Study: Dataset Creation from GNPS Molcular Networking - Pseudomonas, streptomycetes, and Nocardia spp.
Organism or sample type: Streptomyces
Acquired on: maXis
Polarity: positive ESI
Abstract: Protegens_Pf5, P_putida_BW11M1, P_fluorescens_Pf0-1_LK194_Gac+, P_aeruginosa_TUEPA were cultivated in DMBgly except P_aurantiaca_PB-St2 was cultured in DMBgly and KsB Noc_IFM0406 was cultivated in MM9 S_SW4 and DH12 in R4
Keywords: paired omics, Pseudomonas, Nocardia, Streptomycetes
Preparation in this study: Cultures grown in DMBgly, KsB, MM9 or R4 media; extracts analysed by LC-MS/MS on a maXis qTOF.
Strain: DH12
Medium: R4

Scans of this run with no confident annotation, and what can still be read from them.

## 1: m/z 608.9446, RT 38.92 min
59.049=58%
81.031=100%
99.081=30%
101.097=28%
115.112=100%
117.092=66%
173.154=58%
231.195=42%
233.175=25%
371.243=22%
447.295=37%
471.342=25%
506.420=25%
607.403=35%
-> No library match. No confident formula. Small ions: 173.154 C10H21O2+, 117.092 C6H13O2+, 115.112 C7H15O+, 101.097 C6H13O+, 99.081 C6H11O+, 59.049 C3H7O+.

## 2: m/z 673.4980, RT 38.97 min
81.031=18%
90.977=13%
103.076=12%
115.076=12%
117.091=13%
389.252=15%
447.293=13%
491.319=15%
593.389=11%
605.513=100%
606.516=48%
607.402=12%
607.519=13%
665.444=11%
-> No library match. No confident formula. Small ions: 117.091 C6H13O2+, 115.076 C6H11O2+, 103.076 C5H11O2+.

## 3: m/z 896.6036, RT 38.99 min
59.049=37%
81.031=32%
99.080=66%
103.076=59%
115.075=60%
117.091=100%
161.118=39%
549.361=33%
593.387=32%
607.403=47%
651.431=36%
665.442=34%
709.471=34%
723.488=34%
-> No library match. No confident formula. Small ions: 161.118 C8H17O3+, 117.091 C6H13O2+, 115.075 C6H11O2+, 103.076 C5H11O2+, 99.080 C6H11O+, 59.049 C3H7O+.

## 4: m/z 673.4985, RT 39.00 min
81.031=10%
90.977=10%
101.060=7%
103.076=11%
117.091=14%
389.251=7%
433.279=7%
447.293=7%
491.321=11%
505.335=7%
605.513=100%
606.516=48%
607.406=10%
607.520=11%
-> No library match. No confident formula. Small ions: 117.091 C6H13O2+, 103.076 C5H11O2+, 101.060 C5H9O2+.

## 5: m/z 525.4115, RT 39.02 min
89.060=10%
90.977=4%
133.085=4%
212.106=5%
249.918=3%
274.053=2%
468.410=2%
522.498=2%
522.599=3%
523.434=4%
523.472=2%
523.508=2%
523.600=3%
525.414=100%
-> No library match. No confident formula. Small ions: 89.060 C4H9O2+. Commonly read as 89.060 (polyethylene glycol unit), though other structures fit.

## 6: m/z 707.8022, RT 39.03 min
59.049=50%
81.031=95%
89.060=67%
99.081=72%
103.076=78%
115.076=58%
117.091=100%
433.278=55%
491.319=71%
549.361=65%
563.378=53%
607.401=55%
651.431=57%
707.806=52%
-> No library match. No confident formula. Small ions: 117.091 C6H13O2+, 115.076 C6H11O2+, 103.076 C5H11O2+, 99.081 C6H11O+, 89.060 C4H9O2+, 59.049 C3H7O+. Commonly read as 89.060 (polyethylene glycol unit), though other structures fit.

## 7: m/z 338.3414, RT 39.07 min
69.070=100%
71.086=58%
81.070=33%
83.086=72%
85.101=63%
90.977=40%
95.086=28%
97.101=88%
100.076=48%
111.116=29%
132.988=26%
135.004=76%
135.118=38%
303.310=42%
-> Tentatively the lipid FA 22:1 amide (C22H43NO, [M+H]+).
Peak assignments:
- 135.118: C10H15+
- 111.116: C8H15+
- 100.076: C5H10NO+
- 97.101: C7H13+
- 95.086: C7H11+
- 85.101: C6H13+
- 83.086: C6H11+
- 81.070: C6H9+
- 71.086: C5H11+
- 69.070: C5H9+

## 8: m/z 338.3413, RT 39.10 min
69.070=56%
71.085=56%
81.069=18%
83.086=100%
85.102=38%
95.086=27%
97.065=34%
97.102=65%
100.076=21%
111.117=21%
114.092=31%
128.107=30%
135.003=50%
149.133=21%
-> Probably FA 22:1 amide, C22H43NO, as [M+H]+.
Peak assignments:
- 149.133: C11H17+ (C11H27NO lost)
- 128.107: C7H14NO+
- 114.092: C6H12NO+
- 111.117: C8H15+
- 100.076: C5H10NO+
- 97.102: C7H13+
- 97.065: C6H9O+
- 95.086: C7H11+
- 85.102: C6H13+
- 83.086: C6H11+
- 81.069: C6H9+
- 71.085: C5H11+
- 69.070: C5H9+

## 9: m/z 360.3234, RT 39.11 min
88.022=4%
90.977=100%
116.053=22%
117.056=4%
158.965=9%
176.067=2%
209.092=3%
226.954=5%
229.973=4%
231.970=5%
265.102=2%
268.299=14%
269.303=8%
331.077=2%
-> Ion formula probably C22H43NNaO+. Another ion of the same compound would help confirm this. Much of the strong signal is not assigned to this ion.

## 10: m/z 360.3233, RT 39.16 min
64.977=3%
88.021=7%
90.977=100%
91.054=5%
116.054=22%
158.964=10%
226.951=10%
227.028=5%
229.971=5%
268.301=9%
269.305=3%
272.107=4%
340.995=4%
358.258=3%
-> Ion formula probably C22H43NNaO+. Another ion of the same compound would help confirm this. Much of the strong signal is not assigned to this ion.

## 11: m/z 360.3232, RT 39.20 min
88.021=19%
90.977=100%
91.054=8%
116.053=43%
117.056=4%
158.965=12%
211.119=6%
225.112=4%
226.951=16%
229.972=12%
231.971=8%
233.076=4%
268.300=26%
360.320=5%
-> Ion formula probably C22H43NNaO+. Another ion of the same compound would help confirm this. Much of the strong signal is not assigned to this ion.

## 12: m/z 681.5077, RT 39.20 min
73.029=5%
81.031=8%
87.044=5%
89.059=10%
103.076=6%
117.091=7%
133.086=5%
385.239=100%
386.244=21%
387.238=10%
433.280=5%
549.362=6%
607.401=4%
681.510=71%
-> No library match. No confident formula. Small ions: 133.086 C6H13O3+, 117.091 C6H13O2+, 103.076 C5H11O2+, 89.059 C4H9O2+, 87.044 C4H7O2+, 73.029 C3H5O2+.

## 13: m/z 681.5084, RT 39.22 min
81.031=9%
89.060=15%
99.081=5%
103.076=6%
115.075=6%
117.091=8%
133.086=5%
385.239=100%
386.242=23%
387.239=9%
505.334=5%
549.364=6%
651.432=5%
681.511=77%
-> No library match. No confident formula. Small ions: 115.075 C6H11O2+, 103.076 C5H11O2+, 99.081 C6H11O+, 89.060 C4H9O2+. Commonly read as 89.060 (polyethylene glycol unit), though other structures fit.

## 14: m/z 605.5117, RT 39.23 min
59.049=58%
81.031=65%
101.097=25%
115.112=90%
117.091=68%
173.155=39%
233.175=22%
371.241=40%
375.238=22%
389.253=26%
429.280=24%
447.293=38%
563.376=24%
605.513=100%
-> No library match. No confident formula. Small ions: 115.112 C7H15O+, 101.097 C6H13O+, 59.049 C3H7O+.

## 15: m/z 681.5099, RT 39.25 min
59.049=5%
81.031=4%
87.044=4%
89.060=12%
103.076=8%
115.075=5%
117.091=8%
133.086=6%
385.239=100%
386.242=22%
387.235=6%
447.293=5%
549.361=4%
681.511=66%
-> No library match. No confident formula. Small ions: 133.086 C6H13O3+, 103.076 C5H11O2+, 89.060 C4H9O2+, 59.049 C3H7O+.
